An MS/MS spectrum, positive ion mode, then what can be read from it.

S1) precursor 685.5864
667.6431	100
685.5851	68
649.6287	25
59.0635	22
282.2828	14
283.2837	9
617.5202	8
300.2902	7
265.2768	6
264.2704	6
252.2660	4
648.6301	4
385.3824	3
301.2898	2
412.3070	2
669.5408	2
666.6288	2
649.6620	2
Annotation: Tentative composition C43H77N2O4+. Another ion of the same compound would help confirm this. RT 8.1 min.

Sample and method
Species: Mus musculus
Run details: method: positive ion mode; genotype: db/db diabetic; health: diabetic; material: Kidney
Study: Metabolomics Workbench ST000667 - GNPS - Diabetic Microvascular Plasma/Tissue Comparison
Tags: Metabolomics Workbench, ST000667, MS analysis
